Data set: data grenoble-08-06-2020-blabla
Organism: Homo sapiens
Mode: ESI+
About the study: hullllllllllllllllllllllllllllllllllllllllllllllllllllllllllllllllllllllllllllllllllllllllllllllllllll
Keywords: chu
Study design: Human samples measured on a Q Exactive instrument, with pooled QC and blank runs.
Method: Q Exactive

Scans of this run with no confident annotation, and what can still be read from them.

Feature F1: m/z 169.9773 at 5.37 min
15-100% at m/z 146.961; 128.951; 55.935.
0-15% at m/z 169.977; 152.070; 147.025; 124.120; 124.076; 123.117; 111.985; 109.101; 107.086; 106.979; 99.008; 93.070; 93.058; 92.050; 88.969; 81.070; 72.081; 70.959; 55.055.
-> Likely iron adduct ion: FeC4H6N2O2+. Estimated probability 0.94.

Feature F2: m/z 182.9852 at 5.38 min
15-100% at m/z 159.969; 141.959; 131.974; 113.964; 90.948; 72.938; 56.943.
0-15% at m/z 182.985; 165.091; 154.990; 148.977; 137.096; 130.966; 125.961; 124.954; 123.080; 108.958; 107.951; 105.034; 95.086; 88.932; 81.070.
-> Reads as inorganic or metal-containing ion. This scan alone may not settle the call. Estimated probability 0.78.

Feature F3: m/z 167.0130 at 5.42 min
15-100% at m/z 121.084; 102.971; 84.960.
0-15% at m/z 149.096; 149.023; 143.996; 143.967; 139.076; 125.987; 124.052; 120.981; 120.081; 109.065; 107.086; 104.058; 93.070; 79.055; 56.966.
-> Reads as inorganic or metal-containing ion. This scan alone may not settle the call. Estimated probability 0.78.

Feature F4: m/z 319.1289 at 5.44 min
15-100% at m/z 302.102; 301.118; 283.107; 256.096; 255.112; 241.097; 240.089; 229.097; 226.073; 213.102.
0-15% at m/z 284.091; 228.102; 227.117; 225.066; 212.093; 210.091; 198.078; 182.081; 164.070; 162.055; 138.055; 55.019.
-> Ion formula probably C16H19N2O5+. Another ion of the same compound would help confirm this.

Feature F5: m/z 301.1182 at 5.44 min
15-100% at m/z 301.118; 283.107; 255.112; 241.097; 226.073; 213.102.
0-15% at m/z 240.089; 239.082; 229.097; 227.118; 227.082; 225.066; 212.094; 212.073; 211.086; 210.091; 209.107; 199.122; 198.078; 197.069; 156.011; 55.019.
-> Ion C16H17N2O4+, likely [M+H]+ of C16H16N2O4; structure open.

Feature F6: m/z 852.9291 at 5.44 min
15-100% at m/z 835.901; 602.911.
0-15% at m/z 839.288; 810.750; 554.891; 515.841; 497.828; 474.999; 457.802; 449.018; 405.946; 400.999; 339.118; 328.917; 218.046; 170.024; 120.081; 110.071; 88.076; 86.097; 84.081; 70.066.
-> By mass alone: 120.081 C8H10N+, 110.071 C5H8N3+, 88.076 C4H10NO+, 70.066 C4H8N+.

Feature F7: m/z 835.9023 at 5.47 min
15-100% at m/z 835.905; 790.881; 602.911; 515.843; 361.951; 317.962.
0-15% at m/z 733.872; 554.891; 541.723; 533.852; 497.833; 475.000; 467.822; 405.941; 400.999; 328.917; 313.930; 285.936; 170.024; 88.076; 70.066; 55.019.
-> By mass alone: 88.076 C4H10NO+, 70.066 C4H8N+.

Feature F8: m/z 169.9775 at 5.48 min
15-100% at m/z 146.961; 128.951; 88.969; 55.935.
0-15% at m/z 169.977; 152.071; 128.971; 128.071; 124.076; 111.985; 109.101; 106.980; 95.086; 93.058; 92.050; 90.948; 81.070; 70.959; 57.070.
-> Reads as inorganic or metal-containing ion. Estimated probability 0.80.

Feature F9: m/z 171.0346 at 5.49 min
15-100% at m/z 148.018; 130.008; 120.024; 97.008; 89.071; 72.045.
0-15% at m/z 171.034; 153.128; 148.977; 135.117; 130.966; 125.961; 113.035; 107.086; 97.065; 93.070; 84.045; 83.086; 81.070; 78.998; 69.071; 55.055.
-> By mass alone: 93.070 C7H9+.

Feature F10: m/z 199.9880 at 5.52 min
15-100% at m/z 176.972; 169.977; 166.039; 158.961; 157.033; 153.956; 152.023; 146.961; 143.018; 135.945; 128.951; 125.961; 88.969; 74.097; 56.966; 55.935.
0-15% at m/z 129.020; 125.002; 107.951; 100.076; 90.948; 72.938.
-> Reads as inorganic or metal-containing ion. Estimated probability 0.80.

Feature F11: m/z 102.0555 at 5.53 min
15-100% at m/z 102.055 [precursor]; 85.029 [C4H5O2+].
0-15% at m/z 88.024; 87.068; 84.045 [C4H6NO+]; 79.018; 74.061 [C3H8NO+]; 61.040; 60.045 [C2H6NO+]; 58.066; 57.034 [C3H5O+]; 56.966; 56.050 [C3H6N+].
-> Ion C4H8NO2+, likely [M+H]+ of C4H7NO2; structure open. Estimated probability 0.75.
Chance of each structure for C4H7NO2 [M+H]+: Acetoacetamide, CC(=O)CC(N)=O (0.27); something else (0.73)

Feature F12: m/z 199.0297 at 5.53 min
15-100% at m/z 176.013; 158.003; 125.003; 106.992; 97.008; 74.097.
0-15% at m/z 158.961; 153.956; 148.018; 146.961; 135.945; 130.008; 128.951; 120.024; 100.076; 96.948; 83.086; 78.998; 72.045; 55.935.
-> Unassigned.

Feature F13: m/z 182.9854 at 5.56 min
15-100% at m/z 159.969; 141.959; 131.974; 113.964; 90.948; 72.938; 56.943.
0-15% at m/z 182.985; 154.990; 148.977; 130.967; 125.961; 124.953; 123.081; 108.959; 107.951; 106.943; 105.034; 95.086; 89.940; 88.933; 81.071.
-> Reads as inorganic or metal-containing ion. This scan alone may not settle the call. Estimated probability 0.78.

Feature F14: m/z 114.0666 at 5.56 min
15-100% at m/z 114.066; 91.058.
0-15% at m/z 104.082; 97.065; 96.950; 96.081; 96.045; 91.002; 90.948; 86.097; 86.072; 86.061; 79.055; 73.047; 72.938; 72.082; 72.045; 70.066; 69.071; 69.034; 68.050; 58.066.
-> Ion formula probably C4H8N3O+. The call may need more than this one scan.

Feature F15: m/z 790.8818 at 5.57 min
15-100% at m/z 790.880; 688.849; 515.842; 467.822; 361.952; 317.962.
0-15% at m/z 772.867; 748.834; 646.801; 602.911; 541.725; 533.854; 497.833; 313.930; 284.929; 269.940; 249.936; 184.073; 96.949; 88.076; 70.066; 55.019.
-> By mass alone: 88.076 C4H10NO+, 70.066 C4H8N+.

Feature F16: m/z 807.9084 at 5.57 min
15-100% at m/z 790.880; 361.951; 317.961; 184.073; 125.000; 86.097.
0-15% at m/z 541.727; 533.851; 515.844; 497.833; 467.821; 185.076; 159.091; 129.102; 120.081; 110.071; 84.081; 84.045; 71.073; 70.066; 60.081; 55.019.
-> By mass alone: 129.102 C6H13N2O+, 120.081 C8H10N+, 110.071 C5H8N3+, 86.097 C5H12N+, 84.081 C5H10N+, 84.045 C4H6NO+, 70.066 C4H8N+, 60.081 C3H10N+.

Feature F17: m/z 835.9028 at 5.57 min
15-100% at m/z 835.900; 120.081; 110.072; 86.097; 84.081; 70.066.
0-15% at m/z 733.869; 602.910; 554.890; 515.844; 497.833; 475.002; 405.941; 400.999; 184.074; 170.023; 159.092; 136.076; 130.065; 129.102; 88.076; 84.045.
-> By mass alone: 136.076 C8H10NO+, 130.065 C9H8N+, 129.102 C6H13N2O+, 120.081 C8H10N+, 110.072 C5H8N3+, 88.076 C4H10NO+, 86.097 C5H12N+, 84.081 C5H10N+, 84.045 C4H6NO+, 70.066 C4H8N+. Commonly read as 136.076 (tyrosine immonium), 120.081 (phenylalanine immonium), 110.072 (histidine immonium), though other structures fit.

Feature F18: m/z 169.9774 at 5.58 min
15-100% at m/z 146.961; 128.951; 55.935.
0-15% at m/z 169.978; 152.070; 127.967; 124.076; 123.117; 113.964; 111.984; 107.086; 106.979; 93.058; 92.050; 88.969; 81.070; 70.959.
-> Reads as inorganic or metal-containing ion. Estimated probability 0.80.

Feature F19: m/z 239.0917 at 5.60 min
15-100% at m/z 239.091 [precursor]; 221.081; 197.081 [C10H13O4+]; 193.086 [C11H13O3+]; 179.070 [C10H11O3+].
0-15% at m/z 195.101 [C11H15O3+]; 177.091 [C11H13O2+]; 175.075; 165.055 [C9H9O3+]; 149.096; 147.081 [C10H11O+]; 133.065 [C9H9O+]; 123.080; 121.084; 119.086; 119.049 [C8H7O+]; 105.070 [C8H9+]; 95.086; 93.070; 91.055 [C7H7+]; 79.055; 55.019 [C3H3O+].
-> Ion C12H15O5+, likely [M+H]+ of C12H14O5; structure open. Estimated probability 0.79.
Chance of each structure for C12H14O5 [M+H]+: 3-carboxy-4-methyl-5-propylene-2-furanpropanoic acid, CC=Cc1oc(CCC(=O)O)c(C(=O)O)c1C (0.40); 3,4-dimethyl-5-carboxyethyl-2-furanacrylic acid, Cc1c(C=CC(=O)O)oc(CCC(=O)O)c1C (0.05); something else (0.55)

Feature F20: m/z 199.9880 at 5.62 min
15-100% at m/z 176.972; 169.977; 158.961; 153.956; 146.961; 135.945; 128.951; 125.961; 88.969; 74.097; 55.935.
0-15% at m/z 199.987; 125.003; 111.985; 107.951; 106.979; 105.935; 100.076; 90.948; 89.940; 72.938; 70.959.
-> Reads as inorganic or metal-containing ion. Estimated probability 0.80.

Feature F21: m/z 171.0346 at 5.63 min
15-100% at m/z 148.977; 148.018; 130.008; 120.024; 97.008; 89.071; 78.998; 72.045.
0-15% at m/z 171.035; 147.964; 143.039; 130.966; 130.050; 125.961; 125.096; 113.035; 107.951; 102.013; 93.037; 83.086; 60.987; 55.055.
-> Unassigned.

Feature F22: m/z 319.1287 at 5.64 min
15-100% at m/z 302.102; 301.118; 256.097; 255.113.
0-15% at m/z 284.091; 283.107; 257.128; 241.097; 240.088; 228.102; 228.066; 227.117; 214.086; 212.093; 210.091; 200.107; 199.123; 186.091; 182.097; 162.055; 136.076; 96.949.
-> Composition C16H19N2O5+; not identified further.
